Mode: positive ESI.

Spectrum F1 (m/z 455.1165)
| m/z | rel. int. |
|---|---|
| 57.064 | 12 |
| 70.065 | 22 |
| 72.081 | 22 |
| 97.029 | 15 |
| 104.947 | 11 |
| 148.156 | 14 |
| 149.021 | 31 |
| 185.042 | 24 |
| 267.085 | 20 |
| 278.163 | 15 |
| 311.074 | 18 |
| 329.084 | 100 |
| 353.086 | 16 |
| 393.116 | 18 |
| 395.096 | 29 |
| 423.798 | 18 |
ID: Mass differences fit C2H4O2 to 395.096. Fragments with one fitting formula: 148.156 C5H18N5+, 97.029 C5H5O2+, 72.081 C4H10N+, 70.065 C4H8N+. Possible markers: 70.065 (proline immonium). Elutes at 137 s.

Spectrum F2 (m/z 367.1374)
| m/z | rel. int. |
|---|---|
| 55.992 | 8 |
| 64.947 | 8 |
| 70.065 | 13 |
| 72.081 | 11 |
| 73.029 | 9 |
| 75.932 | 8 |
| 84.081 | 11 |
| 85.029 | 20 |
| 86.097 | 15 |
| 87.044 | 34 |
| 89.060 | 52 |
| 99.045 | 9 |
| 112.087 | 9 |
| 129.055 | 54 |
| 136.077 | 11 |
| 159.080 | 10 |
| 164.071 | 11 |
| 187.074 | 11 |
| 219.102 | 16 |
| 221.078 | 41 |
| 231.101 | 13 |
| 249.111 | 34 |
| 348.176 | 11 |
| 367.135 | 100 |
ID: Mass differences fit C6H12O6 to 187.074. Fragments with one fitting formula: 129.055 C6H9O3+, 112.087 C5H10N3+, 99.045 C5H7O2+, 89.060 C4H9O2+, 87.044 C4H7O2+, 86.097 C5H12N+, 85.029 C4H5O2+, 84.081 C5H10N+, 73.029 C3H5O2+, 72.081 C4H10N+, 70.065 C4H8N+. Possible markers: 89.060 (polyethylene glycol unit), 86.097 (leucine or isoleucine immonium), 84.081 (lysine or pipecolate immonium). Elutes at 140 s.

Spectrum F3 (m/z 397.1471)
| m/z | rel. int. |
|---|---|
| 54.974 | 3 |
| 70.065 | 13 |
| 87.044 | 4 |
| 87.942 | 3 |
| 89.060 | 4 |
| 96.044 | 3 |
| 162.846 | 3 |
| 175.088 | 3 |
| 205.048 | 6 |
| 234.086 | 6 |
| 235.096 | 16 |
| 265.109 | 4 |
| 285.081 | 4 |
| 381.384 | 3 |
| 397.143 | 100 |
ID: Mass differences fit C6H10O5 to 235.096. Fragments with one fitting formula: 96.044 C5H6NO+, 89.060 C4H9O2+, 87.044 C4H7O2+, 70.065 C4H8N+. Possible markers: 89.060 (polyethylene glycol unit), 70.065 (proline immonium). Elutes at 141 s.

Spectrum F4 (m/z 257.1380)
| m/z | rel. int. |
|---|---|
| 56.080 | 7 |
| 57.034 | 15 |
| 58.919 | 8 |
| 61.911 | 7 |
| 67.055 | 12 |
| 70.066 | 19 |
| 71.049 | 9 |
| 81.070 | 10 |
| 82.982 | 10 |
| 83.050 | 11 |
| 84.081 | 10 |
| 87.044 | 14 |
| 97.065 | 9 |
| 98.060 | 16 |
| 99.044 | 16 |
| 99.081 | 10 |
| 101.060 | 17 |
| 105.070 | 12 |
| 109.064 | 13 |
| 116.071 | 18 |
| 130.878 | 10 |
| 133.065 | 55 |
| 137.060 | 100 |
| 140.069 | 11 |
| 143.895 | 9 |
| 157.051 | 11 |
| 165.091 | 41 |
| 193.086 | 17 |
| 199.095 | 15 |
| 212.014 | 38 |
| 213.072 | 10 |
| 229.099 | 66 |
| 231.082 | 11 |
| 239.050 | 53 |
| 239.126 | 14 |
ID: Fragments with one fitting formula: 165.091 C10H13O2+, 105.070 C8H9+, 101.060 C5H9O2+, 99.081 C6H11O+, 98.060 C5H8NO+, 97.065 C6H9O+, 87.044 C4H7O2+, 84.081 C5H10N+, 83.050 C5H7O+, 81.070 C6H9+, 71.049 C4H7O+, 70.066 C4H8N+, 67.055 C5H7+, 57.034 C3H5O+. Possible markers: 70.066 (proline immonium). Elutes at 144 s.

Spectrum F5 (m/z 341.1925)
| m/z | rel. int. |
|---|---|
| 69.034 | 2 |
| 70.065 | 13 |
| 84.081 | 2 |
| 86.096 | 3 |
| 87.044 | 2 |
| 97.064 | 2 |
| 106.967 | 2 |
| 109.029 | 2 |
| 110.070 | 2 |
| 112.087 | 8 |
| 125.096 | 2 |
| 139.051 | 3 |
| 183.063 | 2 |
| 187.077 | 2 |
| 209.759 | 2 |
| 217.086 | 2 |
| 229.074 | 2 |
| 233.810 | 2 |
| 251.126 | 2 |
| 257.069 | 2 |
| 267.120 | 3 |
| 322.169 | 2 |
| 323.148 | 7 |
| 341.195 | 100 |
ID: Fragments with one fitting formula: 125.096 C8H13O+, 112.087 C5H10N3+, 109.029 C6H5O2+, 87.044 C4H7O2+, 86.096 C5H12N+, 84.081 C5H10N+, 70.065 C4H8N+, 69.034 C4H5O+. Possible markers: 86.096 (leucine or isoleucine immonium), 84.081 (lysine or pipecolate immonium), 70.065 (proline immonium). Elutes at 144 s.

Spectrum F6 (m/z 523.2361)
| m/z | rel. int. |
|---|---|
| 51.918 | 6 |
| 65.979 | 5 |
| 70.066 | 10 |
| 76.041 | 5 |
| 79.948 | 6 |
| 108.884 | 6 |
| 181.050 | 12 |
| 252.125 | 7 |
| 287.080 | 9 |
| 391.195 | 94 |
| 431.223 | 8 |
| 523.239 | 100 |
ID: Mass differences fit C5H8O4 to 391.195. Fragments with one fitting formula: 70.066 C4H8N+. Elutes at 148 s.

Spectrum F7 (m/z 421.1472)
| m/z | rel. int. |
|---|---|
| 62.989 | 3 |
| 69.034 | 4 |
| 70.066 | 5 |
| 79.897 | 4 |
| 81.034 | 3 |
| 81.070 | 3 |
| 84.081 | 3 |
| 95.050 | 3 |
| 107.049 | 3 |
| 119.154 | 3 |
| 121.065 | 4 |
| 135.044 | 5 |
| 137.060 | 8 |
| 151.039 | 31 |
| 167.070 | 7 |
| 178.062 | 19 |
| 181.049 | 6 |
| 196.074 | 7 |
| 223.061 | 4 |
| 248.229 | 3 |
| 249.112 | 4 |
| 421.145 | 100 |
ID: Fragments with one fitting formula: 121.065 C8H9O+, 107.049 C7H7O+, 95.050 C6H7O+, 84.081 C5H10N+, 81.070 C6H9+, 81.034 C5H5O+, 70.066 C4H8N+, 69.034 C4H5O+. Possible markers: 70.066 (proline immonium). Elutes at 156 s.

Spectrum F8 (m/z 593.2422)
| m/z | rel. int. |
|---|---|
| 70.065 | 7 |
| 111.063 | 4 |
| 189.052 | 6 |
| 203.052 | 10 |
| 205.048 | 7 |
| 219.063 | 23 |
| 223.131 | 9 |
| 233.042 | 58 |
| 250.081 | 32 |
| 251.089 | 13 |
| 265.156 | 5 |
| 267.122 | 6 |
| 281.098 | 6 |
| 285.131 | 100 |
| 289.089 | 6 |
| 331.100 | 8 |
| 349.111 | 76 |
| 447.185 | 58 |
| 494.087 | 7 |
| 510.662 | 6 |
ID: Mass differences fit C6H10O4 to 447.185. Fragments with one fitting formula: 70.065 C4H8N+. Elutes at 158 s.

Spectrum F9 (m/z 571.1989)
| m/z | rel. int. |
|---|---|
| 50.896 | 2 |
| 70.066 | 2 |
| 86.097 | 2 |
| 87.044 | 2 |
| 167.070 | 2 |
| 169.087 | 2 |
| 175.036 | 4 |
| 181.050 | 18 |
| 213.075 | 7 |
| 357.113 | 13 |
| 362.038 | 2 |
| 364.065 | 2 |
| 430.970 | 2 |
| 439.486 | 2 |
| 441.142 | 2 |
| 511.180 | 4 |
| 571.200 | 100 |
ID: Mass differences fit C2H4O2 to 511.180. Fragments with one fitting formula: 87.044 C4H7O2+, 86.097 C5H12N+, 70.066 C4H8N+. Elutes at 159 s.

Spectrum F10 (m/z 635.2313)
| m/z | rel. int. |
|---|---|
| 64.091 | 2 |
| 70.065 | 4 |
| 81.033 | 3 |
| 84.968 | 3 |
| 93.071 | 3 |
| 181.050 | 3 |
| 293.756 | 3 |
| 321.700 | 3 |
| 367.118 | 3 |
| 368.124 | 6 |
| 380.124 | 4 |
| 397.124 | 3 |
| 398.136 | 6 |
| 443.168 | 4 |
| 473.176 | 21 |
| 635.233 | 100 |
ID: Fragments with one fitting formula: 93.071 C7H9+, 81.033 C5H5O+, 70.065 C4H8N+. Possible markers: 70.065 (proline immonium). Elutes at 160 s.

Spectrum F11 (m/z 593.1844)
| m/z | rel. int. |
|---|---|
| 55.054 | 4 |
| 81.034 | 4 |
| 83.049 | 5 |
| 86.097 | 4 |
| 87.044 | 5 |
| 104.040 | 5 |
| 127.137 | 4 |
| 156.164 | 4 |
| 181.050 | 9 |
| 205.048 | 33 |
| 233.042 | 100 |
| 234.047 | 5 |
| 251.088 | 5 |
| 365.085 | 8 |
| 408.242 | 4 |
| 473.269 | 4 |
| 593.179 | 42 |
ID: Ion C26H34NaO14+, likely [M+Na]+ of C26H34O14; structure open. (p = 0.71). Elutes at 160 s.
Peak assignments: 83.049 C5H7O+; 87.044 C4H7O2+; 181.050 C9H9O4+; 205.048 C9H10NaO4+; 233.042 C10H10NaO5+; 365.085 C15H18NaO9+; 593.179 precursor

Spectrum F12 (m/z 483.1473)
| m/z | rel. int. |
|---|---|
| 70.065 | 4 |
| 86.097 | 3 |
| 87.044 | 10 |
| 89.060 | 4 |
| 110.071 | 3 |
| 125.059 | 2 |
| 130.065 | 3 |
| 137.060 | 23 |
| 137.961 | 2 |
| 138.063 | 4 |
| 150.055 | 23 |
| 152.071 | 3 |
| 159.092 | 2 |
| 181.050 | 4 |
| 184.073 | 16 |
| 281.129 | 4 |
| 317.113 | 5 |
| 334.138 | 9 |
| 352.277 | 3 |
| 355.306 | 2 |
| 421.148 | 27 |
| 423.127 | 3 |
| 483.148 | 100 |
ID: Mass differences fit C2H4O2 to 423.127. Fragments with one fitting formula: 159.092 C10H11N2+, 152.071 C8H10NO2+, 130.065 C9H8N+, 110.071 C5H8N3+, 89.060 C4H9O2+, 87.044 C4H7O2+, 86.097 C5H12N+, 70.065 C4H8N+. Possible markers: 89.060 (polyethylene glycol unit). Elutes at 162 s.

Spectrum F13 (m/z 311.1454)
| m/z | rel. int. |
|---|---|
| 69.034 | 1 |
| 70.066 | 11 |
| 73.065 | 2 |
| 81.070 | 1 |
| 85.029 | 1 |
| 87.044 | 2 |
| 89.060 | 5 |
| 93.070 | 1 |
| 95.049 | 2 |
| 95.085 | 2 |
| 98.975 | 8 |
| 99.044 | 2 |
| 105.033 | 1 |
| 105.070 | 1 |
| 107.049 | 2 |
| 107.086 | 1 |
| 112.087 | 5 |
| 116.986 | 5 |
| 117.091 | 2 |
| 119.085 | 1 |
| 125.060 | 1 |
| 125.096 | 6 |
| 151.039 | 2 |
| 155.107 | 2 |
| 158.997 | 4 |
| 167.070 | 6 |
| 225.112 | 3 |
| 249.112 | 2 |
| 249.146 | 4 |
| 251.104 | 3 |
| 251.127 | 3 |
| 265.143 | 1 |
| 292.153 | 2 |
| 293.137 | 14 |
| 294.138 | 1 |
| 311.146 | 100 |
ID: Fragments with one fitting formula: 155.107 C9H15O2+, 125.096 C8H13O+, 125.060 C7H9O2+, 119.085 C9H11+, 117.091 C6H13O2+, 112.087 C5H10N3+, 107.086 C8H11+, 107.049 C7H7O+, 105.070 C8H9+, 99.044 C5H7O2+, 95.085 C7H11+, 95.049 C6H7O+, 93.070 C7H9+, 89.060 C4H9O2+, 87.044 C4H7O2+, 85.029 C4H5O2+, 81.070 C6H9+, 73.065 C4H9O+, 70.066 C4H8N+, 69.034 C4H5O+. Possible markers: 89.060 (polyethylene glycol unit), 70.066 (proline immonium). Elutes at 165 s.

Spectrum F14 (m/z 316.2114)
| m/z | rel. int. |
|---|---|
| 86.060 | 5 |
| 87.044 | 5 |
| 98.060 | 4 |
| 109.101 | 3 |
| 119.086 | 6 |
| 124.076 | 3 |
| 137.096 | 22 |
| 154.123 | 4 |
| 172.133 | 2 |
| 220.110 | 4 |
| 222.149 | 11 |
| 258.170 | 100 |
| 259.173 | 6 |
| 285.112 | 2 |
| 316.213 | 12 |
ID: Tentative composition C16H30NO5+. (p = 0.61). Elutes at 166 s.
Peak assignments: 86.060 C4H8NO+; 87.044 C4H7O2+; 119.086 C9H11+ (loss of C7H19NO5); 137.096 C9H13O+ (loss of C7H17NO4); 222.149 C13H20NO2+ (loss of C3H10O3); 258.170 C13H24NO4+ (loss of C3H6O); 316.213 precursor

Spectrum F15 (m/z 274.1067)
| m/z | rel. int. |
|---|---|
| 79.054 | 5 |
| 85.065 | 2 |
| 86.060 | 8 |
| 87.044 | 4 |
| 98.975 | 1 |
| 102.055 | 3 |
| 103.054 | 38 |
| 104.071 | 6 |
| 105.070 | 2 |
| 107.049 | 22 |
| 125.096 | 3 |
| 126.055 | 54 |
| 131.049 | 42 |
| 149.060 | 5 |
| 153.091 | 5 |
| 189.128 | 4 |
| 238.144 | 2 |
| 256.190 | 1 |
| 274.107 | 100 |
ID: Tentative composition C15H16NO4+. A better scan would help confirm this. (p = 0.80). Elutes at 167 s.
Peak assignments: 79.054 C6H7+ (loss of C9H9NO4); 86.060 C4H8NO+ (loss of C11H8O3); 87.044 C4H7O2+ (loss of C11H9NO2); 102.055 C4H8NO2+ (loss of C11H8O2); 103.054 C8H7+ (loss of C7H9NO4); 104.071 C4H10NO2+ (loss of C11H6O2); 105.070 C8H9+ (loss of C7H7NO4); 107.049 C7H7O+ (loss of C8H9NO3); 126.055 C6H8NO2+ (loss of C9H8O2); 131.049 C9H7O+ (loss of C6H9NO3); 149.060 C9H9O2+ (loss of C6H7NO2); 153.091 C9H13O2+ (loss of C6H3NO2); 274.107 precursor

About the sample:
Organism: Homo sapiens
Instrument: Q Exactive
Study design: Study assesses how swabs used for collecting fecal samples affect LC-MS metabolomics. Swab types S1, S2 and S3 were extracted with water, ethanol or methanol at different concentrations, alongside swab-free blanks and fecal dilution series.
Material: feces
Extract: 50% methanol
Method: C18 RP-UHPLC Q Exactive positive
Swab type: S2
Study: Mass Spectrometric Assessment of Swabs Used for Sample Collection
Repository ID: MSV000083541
